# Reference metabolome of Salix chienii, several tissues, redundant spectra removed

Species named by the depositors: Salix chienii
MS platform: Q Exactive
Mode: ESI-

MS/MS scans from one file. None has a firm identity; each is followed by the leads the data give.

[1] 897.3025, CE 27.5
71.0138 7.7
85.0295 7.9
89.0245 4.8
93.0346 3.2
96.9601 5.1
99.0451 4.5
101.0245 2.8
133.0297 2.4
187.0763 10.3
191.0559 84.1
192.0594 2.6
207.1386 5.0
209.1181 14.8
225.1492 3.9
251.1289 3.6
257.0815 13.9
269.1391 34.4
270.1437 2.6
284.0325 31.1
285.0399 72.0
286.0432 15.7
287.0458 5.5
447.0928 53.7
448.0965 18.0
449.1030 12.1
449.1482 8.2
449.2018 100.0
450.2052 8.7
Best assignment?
By mass alone: 85.0295 C4H5O2-, 71.0138 C3H3O2-.

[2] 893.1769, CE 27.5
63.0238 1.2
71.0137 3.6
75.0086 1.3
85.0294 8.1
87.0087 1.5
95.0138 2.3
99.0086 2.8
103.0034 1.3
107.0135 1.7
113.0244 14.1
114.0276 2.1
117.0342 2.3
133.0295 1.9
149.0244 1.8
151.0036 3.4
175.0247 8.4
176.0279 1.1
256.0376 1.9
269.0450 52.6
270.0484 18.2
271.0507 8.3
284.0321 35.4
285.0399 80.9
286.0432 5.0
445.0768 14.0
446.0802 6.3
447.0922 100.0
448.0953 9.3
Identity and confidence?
By mass alone: 113.0244 C5H5O3-, 85.0294 C4H5O2-.

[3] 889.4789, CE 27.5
71.0137 15.3 [C3H3O2-]
73.0294 2.3
83.0138 2.3
85.0295 3.4
87.0087 4.6 [C3H3O3-]
89.0244 12.3 [C3H5O3-]
97.0291 2.5
101.0243 12.7 [C4H5O3-]
113.0244 6.8 [C5H5O3-]
119.0348 3.8
125.0243 7.6 [C6H5O3-]
127.1127 2.4
161.0454 4.8 [C6H9O5-]
171.1024 100.0 [C9H15O3-]
172.1062 2.9
179.0560 3.3
235.0817 4.7 [C9H15O7-]
277.2168 57.4 [C18H29O2-]
278.2207 3.5
287.0772 2.3
305.0884 2.6
379.1237 17.8 [C15H23O11-]
397.1344 44.5 [C15H25O12-]
398.1366 2.5
415.1449 7.4 [C15H27O13-]
551.2339 4.8 [C24H39O14-]
569.2448 5.3 [C24H41O15-]
675.3564 2.7
What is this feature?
Best ion formula, uncertain: C44H73O18-.

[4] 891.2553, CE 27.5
71.0138 2.0
85.0294 2.4
99.0086 1.1
107.0137 1.1
113.0244 2.3
133.0294 4.7 [C8H5O2-]
149.0242 1.5
151.0036 3.7
175.0394 1.8
199.0397 1.8
217.0506 1.2
285.0401 100.0 [C15H9O6-]
286.0436 5.5
327.0506 1.2
461.0720 54.0 [C21H17O12-]
462.0758 4.5
639.1580 1.1
What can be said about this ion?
Best ion formula, uncertain: C41H47O22-.

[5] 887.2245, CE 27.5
71.0138 2.2
85.0294 2.5
99.0086 1.1
107.0141 1.4
113.0245 2.3
133.0294 4.7 [C8H5O2-]
149.0242 1.2
151.0035 3.1
175.0396 2.0
199.0397 1.9
217.0502 1.2
285.0402 100.0 [C15H9O6-]
286.0436 6.9
327.0505 1.2
357.0612 1.1
461.0721 55.5 [C21H17O12-]
462.0754 5.6
Best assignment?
Best ion formula, uncertain: C41H43O22-.
Possible structures for C41H44O22 [M-H]- (probability): 16% O=C(C=Cc1ccc(O)cc1)OCC1OC(OCC2OC(Oc3cc4c(O)cc(=O)cc-4oc3-c3ccc(O)c(O)c3)C(OC3OCC(O)C(O)C3O)C(O)C2O)C(O)C(O)C1O; 84% other

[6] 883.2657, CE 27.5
117.0345 17.9 [C8H5O-]
119.0501 10.1 [C8H7O-]
133.0661 1.3
145.0293 66.7 [C9H5O2-]
146.0327 2.6
147.0451 1.4
148.0529 100.0 [C9H8O2-•]
149.0561 3.7
159.0447 1.0
161.0607 2.4
163.0399 10.1 [C9H7O3-]
163.0763 84.5 [C10H11O2-]
164.0795 3.4
187.0400 3.1
205.0506 2.5
235.0607 1.6
265.0703 2.7
307.0819 8.7 [C15H15O7-]
325.0930 1.2
367.1389 1.2
411.1075 2.5
471.1288 38.0 [C24H23O10-]
472.1327 4.5
Identity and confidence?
Best ion formula, uncertain: C43H47O20-.

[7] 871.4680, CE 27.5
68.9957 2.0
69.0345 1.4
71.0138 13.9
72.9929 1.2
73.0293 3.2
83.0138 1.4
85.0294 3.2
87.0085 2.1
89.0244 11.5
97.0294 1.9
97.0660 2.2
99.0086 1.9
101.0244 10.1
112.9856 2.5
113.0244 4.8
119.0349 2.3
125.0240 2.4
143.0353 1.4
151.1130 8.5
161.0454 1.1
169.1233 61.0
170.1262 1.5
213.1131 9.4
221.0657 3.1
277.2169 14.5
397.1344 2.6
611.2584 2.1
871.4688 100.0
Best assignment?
By mass alone: 151.1130 C10H15O-, 113.0244 C5H5O3-, 101.0244 C4H5O3-, 89.0244 C3H5O3-, 85.0294 C4H5O2-, 73.0293 C3H5O2-, 71.0138 C3H3O2-. Possible markers: 89.0244 (lactate).

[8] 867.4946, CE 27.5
61.9882 3.4
71.0137 19.8 [C3H3O2-]
73.0293 3.3
85.0293 4.6 [C4H5O2-]
87.0086 5.0 [C3H3O3-]
89.0243 15.7 [C3H5O3-]
97.0294 2.6
101.0243 14.2 [C4H5O3-]
113.0242 7.3 [C5H5O3-]
119.0349 4.4 [C4H7O4-]
125.0243 6.8 [C6H5O3-]
143.0346 3.2
161.0451 4.8 [C6H9O5-]
171.1024 100.0 [C9H15O3-]
172.1058 3.6
179.0563 4.7 [C6H11O6-]
235.0816 5.4
255.2325 73.4 [C16H31O2-]
256.2355 3.6
287.0768 3.3
305.0864 2.6
379.1241 21.1 [C15H23O11-]
397.1346 45.7 [C15H25O12-]
415.1440 6.8
551.2323 6.6
569.2430 3.0
635.3625 4.5
653.3743 6.8 [C31H57O14-]
Annotation?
Best ion formula, uncertain: C42H75O18-.

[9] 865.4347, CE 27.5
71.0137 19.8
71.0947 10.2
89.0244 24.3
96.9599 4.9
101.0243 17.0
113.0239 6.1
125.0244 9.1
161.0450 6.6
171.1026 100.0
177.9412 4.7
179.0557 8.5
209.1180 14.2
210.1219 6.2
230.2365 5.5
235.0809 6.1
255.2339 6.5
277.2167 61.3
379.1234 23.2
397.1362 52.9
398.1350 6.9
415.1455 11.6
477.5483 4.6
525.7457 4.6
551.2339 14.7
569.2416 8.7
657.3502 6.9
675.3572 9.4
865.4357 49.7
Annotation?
By mass alone: 113.0239 C5H5O3-, 101.0243 C4H5O3-, 89.0244 C3H5O3-, 71.0137 C3H3O2-. Possible markers: 89.0244 (lactate).

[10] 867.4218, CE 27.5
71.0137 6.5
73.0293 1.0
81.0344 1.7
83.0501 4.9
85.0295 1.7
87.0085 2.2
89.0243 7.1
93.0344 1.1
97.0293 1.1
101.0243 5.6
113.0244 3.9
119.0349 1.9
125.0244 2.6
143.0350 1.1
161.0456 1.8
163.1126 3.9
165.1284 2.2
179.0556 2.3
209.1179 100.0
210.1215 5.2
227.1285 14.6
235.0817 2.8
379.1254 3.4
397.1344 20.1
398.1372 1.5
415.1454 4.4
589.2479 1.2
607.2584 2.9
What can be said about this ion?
By mass alone: 101.0243 C4H5O3-, 89.0243 C3H5O3-, 71.0137 C3H3O2-.

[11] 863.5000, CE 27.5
71.0138 16.5 [C3H3O2-]
73.0294 2.7
83.0138 2.1
83.0502 4.4 [C5H7O-]
85.0294 3.8
87.0087 4.1 [C3H3O3-]
89.0244 12.4 [C3H5O3-]
97.0294 3.0
101.0243 11.4 [C4H5O3-]
113.0244 7.0 [C5H5O3-]
119.0349 3.6
125.0244 5.4 [C6H5O3-]
143.0349 2.6
161.0455 3.4
163.1127 3.7
165.1285 2.3
179.0560 3.3
209.1181 100.0 [C12H17O3-]
210.1214 5.1
227.1286 12.6 [C12H19O4-]
235.0820 5.2 [C9H15O7-]
255.2327 53.8 [C16H31O2-]
256.2358 3.7
287.0771 2.0
379.1243 8.6 [C15H23O11-]
397.1346 41.1 [C15H25O12-]
398.1378 2.9
415.1454 8.8 [C15H27O13-]
Annotation?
Best ion formula, uncertain: C43H75O17-.

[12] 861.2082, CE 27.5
107.0137 1.9
108.0216 1.0
121.0297 1.4
147.0451 3.8
151.0034 8.2
163.0036 1.3
165.0552 2.8
178.9986 3.5
207.0670 1.0
227.0352 1.4
243.0295 4.9 [C13H7O5-]
245.0452 1.0
254.0217 1.2
255.0296 14.7
271.0243 34.2
272.0289 2.9
285.0400 8.1 [C15H9O6-]
300.0271 68.6 [C15H8O7-•]
301.0340 25.6
302.0381 1.6
461.0726 5.1 [C21H17O12-]
609.1451 100.0 [C27H29O16-]
610.1483 13.9
Annotation?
Ion C39H41O22-, likely [M+HCOO]- of C38H40O20; structure open.

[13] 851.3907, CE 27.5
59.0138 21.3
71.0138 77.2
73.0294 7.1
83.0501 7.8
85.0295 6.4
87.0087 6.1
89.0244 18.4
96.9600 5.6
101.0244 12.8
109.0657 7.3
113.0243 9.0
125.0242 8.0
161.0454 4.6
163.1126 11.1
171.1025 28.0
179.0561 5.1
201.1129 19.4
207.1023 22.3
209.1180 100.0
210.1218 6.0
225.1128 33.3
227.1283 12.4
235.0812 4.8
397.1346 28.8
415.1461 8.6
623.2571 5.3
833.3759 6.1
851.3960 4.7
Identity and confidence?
By mass alone: 113.0243 C5H5O3-, 101.0244 C4H5O3-, 89.0244 C3H5O3-, 87.0087 C3H3O3-, 85.0295 C4H5O2-, 73.0294 C3H5O2-, 71.0138 C3H3O2-, 59.0138 C2H3O2-. Possible markers: 89.0244 (lactate).

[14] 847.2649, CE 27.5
59.0137 2.1
71.0137 2.1
75.0087 1.1
85.0293 2.6
96.9600 1.2
99.0088 1.0
107.0137 1.1
113.0243 1.9
133.0292 3.5
149.0241 1.1
151.0035 2.9
175.0391 1.7
199.0395 2.2
285.0400 100.0 [C15H9O6-]
286.0437 7.4
385.0990 1.0
461.0718 55.8 [C21H17O12-]
462.0754 6.0
What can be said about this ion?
Best ion formula, uncertain: C40H47O20-.

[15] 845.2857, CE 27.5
59.0137 11.1 [C2H3O2-]
71.0137 9.8 [C3H3O2-]
72.9928 1.7
75.0087 5.1 [C2H3O3-]
85.0294 21.0 [C4H5O2-]
87.0087 3.5
89.0242 1.0
95.0137 6.4 [C5H3O2-]
96.9600 3.6
99.0086 8.3 [C4H3O3-]
103.0035 2.3
113.0244 37.9 [C5H5O3-]
115.0035 1.5
117.0193 2.2
121.0294 16.4 [C7H5O2-]
129.0190 1.7
134.0369 1.8
151.0034 1.9
175.0246 14.9 [C6H7O6-]
256.0376 4.3
284.0322 73.1 [C15H8O6-•]
285.0356 7.0
299.0555 100.0 [C16H11O6-]
300.0588 10.1
325.0921 2.3
369.1941 2.3
475.0872 66.2 [C22H19O12-]
476.0912 9.7
What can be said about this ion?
Best ion formula, uncertain: C41H49O19-.

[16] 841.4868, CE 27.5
61.9880 23.4
92.9787 20.1
116.9959 16.2
187.2261 16.7
197.1180 27.0 [C11H17O3-]
277.2169 100.0 [C18H29O2-]
309.2076 38.3 [C18H29O4-]
513.5543 22.5
841.4845 61.7 [precursor]
What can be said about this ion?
Best ion formula, uncertain: C44H74O13P-.

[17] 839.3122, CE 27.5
121.0294 5.1 [C7H5O2-]
122.0374 13.0 [C7H6O2-•]
136.0166 8.4
137.0243 23.2 [C7H5O3-]
149.0243 23.4 [C8H5O3-]
150.0321 74.7 [C8H6O3-•]
151.0038 5.9
151.0400 21.7 [C8H7O3-]
164.0478 7.4
165.0191 96.8 [C8H5O4-]
165.0555 72.0 [C9H9O3-]
166.0269 15.6 [C8H6O4-•]
179.0348 20.9 [C9H7O4-]
179.0711 9.3 [C10H11O3-]
180.0426 55.7 [C9H8O4-•]
181.0504 32.0 [C9H9O4-]
194.0581 5.1
195.0660 100.0 [C10H11O4-]
196.0689 4.1
209.0813 5.7
209.1178 6.8 [C12H17O3-]
210.0531 9.9
225.0765 43.0 [C11H13O5-]
417.1545 14.4 [C22H25O8-]
565.2089 15.5 [C31H33O10-]
595.2166 16.8
613.2292 5.1 [C32H37O12-]
743.2726 10.3 [C41H43O13- loss of C2H8O4]
Which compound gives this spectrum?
Tentatively 5'-Methoxyhedyotisol A, COc1cc(C(O)C(CO)Oc2c(OC)cc(C3OCC4C(c5cc(OC)c(OC(CO)C(O)c6cc(OC)c(O)c(OC)c6)c(OC)c5)OCC34)cc2OC)ccc1O or a related isomer (C43H52O17, [M-H]-). Likely class: Furanoid lignans.
Possible structures for C43H52O17 [M-H]- (probability): 22% 5'-Methoxyhedyotisol A, COc1cc(C(O)C(CO)Oc2c(OC)cc(C3OCC4C(c5cc(OC)c(OC(CO)C(O)c6cc(OC)c(O)c(OC)c6)c(OC)c5)OCC34)cc2OC)ccc1O; 16% COc1cc(C(O)C(CO)Oc2c(OC)cc(C(O)C(CO)Oc3c(OC)cc(C4OCC5C(c6cc(OC)c(O)c(OC)c6)OCC45)cc3OC)cc2OC)ccc1O; 5% COc1ccc(C(O)C(CO)Oc2c(OC)cc(C3OCC4C(c5cc(OC)c(OC(CO)C(O)c6cc(OC)c(O)c(OC)c6)c(OC)c5)OCC34)cc2OC)cc1O; 57% other

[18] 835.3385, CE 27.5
59.0137 5.5 [C2H3O2-]
71.0138 5.9 [C3H3O2-]
85.0293 1.3
89.0243 4.2 [C3H5O3-]
93.0344 2.3
101.0244 3.1
113.0243 2.6
117.0346 3.1
119.0501 29.7 [C8H7O-]
121.0295 3.3
131.0499 1.3
132.0583 1.8
133.0659 11.9 [C9H9O-]
145.0294 18.9 [C9H5O2-]
147.0450 1.4
161.0606 24.4 [C10H9O2-]
162.0639 1.1
163.0399 38.1 [C9H7O3-]
164.0431 1.5
177.0554 15.0 [C10H9O3-]
187.0396 1.1
205.0502 28.5 [C11H9O4-]
206.0542 1.5
235.0606 6.1 [C12H11O5-]
265.0713 11.4 [C13H13O6-]
319.1029 15.3 [C13H19O9-]
465.1393 100.0 [C22H25O11-]
466.1424 12.1
Annotation?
Best ion formula, uncertain: C41H55O18-.

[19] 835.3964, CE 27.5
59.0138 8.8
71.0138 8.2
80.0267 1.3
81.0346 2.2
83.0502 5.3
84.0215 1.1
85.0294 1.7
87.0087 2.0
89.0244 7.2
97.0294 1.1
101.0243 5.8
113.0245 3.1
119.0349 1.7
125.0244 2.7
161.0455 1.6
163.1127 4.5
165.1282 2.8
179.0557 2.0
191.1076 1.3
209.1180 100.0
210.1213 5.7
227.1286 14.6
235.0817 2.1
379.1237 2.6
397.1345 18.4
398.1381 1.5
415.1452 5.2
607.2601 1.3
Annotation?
By mass alone: 101.0243 C4H5O3-, 89.0244 C3H5O3-, 71.0138 C3H3O2-, 59.0138 C2H3O2-.
